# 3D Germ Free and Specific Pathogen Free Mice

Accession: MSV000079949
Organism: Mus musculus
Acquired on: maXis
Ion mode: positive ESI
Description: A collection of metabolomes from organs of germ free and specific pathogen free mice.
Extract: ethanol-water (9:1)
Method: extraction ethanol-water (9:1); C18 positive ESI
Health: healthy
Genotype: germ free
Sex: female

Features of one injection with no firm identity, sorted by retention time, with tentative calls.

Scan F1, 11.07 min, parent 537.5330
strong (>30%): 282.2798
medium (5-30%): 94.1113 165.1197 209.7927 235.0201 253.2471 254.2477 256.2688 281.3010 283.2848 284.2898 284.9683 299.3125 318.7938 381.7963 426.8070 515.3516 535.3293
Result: Tentative composition C34H69N2O2+. Some main peaks are unassigned, so the spectrum may be mixed.

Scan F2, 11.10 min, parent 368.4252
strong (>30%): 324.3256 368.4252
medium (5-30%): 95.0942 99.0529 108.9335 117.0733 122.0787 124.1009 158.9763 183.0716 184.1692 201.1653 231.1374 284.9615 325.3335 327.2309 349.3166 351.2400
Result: Tentative composition C25H54N+. A better scan would help confirm this.

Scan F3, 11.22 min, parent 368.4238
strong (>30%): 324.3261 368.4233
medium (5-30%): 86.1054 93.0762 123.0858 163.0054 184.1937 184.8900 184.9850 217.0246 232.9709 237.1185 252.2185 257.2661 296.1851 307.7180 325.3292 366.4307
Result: Tentative composition C25H54N+. A better scan would help confirm this.

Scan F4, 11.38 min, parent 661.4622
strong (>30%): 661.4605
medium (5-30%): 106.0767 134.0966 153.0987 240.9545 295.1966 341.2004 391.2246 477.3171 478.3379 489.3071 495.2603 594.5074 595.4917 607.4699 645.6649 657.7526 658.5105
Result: Tentative composition C37H66NaO8+. This spectrum alone may not be enough to confirm it. Some main peaks are unassigned, so the spectrum may be mixed.

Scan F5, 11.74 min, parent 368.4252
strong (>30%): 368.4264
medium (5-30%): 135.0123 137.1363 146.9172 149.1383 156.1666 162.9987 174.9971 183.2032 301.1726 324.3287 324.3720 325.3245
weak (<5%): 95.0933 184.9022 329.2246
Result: Tentative composition C25H54N+. A better scan would help confirm this.

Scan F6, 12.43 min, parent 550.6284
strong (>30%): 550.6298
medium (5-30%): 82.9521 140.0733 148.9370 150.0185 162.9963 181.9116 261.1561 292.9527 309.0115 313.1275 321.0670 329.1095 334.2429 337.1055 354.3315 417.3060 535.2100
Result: Tentative composition C38H80N+. A better scan would help confirm this. Some main peaks are unassigned, so the spectrum may be mixed.

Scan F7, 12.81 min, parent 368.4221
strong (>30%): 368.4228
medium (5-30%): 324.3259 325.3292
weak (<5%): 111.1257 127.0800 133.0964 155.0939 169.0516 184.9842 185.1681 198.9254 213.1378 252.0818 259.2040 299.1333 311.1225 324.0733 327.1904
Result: Tentative composition C25H54N+. A better scan would help confirm this.

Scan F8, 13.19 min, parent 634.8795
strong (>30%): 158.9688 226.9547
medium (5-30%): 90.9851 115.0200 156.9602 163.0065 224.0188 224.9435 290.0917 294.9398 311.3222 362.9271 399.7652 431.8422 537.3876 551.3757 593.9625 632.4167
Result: Likely inorganic or metal-containing ion. A better scan would help confirm this. Confidence 0.72.

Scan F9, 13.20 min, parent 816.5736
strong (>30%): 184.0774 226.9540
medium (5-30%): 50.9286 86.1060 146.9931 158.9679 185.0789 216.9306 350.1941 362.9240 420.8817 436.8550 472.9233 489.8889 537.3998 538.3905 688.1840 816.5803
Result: Tentative composition C44H83NO10P+.

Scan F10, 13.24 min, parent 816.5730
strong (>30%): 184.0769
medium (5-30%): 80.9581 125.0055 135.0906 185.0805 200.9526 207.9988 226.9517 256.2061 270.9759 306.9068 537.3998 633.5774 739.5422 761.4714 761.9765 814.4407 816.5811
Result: Tentative composition C44H83NO10P+.
